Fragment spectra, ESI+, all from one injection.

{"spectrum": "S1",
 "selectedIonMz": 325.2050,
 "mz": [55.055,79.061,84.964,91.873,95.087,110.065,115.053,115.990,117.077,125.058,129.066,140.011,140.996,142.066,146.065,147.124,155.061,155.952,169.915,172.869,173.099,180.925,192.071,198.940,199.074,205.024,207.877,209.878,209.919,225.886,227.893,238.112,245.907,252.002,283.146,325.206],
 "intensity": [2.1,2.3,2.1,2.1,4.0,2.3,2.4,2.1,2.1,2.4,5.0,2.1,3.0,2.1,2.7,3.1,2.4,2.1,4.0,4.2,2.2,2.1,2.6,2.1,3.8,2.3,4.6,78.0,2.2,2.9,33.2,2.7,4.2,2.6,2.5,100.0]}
Low-mass fragments fit 95.087 C7H11+. RT = 4.8 min

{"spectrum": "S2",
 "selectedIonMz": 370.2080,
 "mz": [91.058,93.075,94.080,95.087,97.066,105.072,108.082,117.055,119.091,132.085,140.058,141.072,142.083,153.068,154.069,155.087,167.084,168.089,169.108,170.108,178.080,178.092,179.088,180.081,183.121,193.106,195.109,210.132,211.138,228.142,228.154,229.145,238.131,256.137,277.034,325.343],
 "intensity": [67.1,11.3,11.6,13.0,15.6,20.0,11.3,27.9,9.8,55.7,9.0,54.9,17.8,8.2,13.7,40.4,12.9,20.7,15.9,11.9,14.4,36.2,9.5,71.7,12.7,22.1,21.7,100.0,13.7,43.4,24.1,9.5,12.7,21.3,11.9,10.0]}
Low-mass fragments fit 168.089 C6H10N5O+, 155.087 C12H11+, 117.055 C5H9O3+, 108.082 C7H10N+, 97.066 C6H9O+, 95.087 C7H11+. RT = 4.9 min

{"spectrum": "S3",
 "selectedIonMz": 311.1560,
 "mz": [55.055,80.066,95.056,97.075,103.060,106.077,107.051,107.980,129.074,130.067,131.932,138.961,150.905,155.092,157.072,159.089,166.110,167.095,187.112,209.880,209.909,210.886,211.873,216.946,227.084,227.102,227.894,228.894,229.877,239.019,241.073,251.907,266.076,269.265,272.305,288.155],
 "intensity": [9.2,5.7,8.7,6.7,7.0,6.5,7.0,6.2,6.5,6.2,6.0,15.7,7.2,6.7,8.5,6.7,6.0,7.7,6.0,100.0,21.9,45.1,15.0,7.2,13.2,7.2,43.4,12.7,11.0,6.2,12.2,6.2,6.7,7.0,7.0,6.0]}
Low-mass fragments fit 55.055 C4H7+. RT = 4.8 min

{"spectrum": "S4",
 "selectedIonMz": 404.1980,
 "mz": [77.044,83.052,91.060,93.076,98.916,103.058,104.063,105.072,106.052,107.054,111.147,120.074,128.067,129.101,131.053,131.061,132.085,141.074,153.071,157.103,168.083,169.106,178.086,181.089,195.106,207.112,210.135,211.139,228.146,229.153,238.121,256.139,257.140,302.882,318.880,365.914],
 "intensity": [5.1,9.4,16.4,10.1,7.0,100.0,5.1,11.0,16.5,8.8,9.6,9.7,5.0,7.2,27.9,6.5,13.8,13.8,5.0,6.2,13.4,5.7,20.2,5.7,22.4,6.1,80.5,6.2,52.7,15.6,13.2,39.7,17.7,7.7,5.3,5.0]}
Low-mass fragments fit 168.083 C12H10N+, 157.103 C12H13+, 131.061 C8H7N2+. RT = 6.6 min

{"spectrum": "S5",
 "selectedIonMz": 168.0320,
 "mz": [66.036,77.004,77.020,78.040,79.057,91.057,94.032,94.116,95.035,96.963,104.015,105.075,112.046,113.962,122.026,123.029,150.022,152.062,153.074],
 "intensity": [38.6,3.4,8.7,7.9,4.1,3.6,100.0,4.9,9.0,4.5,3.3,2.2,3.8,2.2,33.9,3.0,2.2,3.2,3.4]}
Neutral losses: CH2O2 to 122.026, C2H2O3 to 94.032. Best ion formula, uncertain: C7H6NO4+. Much of the strong signal is not assigned to this ion. RT = 3.9 min

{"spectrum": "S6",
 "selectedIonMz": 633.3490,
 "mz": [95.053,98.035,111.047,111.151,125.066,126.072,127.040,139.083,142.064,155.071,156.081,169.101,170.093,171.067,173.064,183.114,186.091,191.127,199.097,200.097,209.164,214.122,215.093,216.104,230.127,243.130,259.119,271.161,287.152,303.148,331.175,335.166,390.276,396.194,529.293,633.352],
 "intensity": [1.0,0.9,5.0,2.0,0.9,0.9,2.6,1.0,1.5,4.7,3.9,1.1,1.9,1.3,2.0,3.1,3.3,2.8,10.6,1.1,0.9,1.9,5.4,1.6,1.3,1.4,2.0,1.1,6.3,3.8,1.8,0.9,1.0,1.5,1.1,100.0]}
Low-mass fragments fit 170.093 C7H12N3O2+, 156.081 C11H10N+, 155.071 C8H11O3+, 127.040 C6H7O3+, 98.035 C3H4N3O+. RT = 6.0 min

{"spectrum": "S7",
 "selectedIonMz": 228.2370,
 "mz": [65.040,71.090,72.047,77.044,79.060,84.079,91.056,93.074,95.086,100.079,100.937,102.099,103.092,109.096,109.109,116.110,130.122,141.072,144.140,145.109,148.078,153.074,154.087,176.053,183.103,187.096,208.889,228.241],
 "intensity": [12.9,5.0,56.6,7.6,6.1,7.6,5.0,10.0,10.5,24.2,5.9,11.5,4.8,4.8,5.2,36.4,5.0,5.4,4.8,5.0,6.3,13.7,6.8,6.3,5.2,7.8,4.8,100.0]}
No confident match or formula. RT = 6.9 min

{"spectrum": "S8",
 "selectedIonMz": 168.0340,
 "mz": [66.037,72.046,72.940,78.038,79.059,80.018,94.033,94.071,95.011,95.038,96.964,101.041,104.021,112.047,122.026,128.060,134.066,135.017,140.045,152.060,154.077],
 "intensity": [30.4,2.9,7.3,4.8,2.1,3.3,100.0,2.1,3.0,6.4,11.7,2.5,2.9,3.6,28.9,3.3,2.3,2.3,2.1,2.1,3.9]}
Neutral losses: C2H2O3 to 94.033. Likely formula C4H9NO4S ([M+H]+, ion C4H10NO4S+). A better scan would help confirm this. (p = 0.71). RT = 3.7 min

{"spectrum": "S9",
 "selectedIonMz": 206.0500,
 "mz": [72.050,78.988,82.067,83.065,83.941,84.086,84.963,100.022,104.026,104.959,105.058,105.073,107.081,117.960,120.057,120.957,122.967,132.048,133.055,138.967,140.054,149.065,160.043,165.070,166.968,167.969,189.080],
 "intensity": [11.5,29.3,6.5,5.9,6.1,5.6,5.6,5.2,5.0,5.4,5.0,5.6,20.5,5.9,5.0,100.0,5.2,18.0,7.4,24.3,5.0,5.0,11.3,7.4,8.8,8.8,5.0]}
Neutral losses: CH2O2 to 160.043, C2H2O3 to 132.048. RT = 3.6 min

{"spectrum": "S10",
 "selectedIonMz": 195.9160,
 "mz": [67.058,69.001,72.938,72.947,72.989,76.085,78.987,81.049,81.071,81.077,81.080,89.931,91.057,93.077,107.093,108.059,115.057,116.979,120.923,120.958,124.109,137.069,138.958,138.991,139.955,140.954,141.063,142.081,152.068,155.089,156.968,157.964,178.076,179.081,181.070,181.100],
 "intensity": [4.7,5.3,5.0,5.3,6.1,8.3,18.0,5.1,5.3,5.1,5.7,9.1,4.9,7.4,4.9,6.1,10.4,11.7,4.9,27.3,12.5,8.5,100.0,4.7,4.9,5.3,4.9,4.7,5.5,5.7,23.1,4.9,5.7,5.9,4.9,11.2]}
Likely inorganic or metal-containing ion. A better scan would help confirm this. (p = 0.78). RT = 3.4 min

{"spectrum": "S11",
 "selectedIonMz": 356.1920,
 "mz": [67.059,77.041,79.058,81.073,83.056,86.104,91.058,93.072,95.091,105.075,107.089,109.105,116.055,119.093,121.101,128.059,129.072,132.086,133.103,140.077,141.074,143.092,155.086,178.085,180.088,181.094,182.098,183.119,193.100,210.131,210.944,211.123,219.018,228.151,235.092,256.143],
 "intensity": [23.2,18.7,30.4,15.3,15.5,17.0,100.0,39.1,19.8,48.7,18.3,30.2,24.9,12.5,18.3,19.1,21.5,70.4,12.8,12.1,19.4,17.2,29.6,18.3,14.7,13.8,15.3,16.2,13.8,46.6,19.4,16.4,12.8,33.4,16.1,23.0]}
Best ion formula, uncertain: C18H30NO4S+. RT = 4.1 min

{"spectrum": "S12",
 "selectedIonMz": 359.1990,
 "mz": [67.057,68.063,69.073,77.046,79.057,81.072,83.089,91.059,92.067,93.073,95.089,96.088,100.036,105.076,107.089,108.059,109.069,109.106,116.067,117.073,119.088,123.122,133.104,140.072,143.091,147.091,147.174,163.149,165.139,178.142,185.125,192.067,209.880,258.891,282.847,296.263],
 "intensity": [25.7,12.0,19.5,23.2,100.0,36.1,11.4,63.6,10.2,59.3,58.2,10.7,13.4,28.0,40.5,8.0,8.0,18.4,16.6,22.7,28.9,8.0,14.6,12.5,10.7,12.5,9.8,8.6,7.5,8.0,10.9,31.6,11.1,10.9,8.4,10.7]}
Peaks explained: 192.067 C10H10NO3+, 165.139 C10H17N2+, 163.149 C12H19+, 140.072 C7H10NO2+. Best ion formula, uncertain: C20H27N2O4+. Much of the strong signal is not assigned to this ion. RT = 4.1 min

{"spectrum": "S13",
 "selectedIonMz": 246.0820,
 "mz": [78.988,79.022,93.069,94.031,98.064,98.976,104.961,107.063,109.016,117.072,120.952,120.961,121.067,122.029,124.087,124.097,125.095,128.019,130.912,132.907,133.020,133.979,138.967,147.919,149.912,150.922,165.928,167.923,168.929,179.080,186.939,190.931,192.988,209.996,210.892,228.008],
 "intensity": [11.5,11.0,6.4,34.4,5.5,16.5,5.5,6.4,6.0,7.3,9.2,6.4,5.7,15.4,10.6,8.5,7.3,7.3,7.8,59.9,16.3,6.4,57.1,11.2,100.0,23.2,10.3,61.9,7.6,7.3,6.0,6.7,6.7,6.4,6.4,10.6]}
Unassigned. RT = 3.6 min

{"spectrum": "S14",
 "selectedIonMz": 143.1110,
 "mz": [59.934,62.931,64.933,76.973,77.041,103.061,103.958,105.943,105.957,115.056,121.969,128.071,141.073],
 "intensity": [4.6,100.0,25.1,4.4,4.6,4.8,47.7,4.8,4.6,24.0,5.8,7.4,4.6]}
Likely inorganic or metal-containing ion. (p = 0.80). RT = 4.7 min

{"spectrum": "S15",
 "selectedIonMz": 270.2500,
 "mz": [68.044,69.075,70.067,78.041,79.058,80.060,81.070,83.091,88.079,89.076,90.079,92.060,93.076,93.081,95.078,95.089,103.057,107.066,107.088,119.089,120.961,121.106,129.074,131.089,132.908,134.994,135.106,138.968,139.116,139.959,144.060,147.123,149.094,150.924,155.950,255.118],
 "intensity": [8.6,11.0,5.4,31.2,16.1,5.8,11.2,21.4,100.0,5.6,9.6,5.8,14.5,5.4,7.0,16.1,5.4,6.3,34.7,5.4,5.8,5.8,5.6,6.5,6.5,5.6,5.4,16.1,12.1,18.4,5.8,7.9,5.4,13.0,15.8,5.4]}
No confident match or formula. RT = 6.4 min

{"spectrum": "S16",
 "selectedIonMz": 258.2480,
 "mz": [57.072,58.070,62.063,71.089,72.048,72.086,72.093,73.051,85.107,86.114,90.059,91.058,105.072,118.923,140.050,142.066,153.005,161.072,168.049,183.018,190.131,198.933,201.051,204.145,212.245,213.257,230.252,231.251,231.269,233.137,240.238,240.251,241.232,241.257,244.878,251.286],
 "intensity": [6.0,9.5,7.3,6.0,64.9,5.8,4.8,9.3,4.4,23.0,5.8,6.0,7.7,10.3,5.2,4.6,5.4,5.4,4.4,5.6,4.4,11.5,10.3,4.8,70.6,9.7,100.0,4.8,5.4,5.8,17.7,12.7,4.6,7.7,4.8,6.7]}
Neutral losses: H2O to 240.238, CO to 230.252. RT = 5.4 min

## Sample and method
Organism or sample type: Bacillus velezensis and Rhizoctonia solani
Instrument: Xevo G2 Q-Tof
Preparation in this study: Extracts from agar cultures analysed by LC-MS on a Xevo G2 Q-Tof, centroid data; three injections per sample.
This injection: setting: interaction zone; treatment: co-culture with R. solani
Dataset: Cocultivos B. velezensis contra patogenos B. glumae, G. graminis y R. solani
Keywords: coculture
Repository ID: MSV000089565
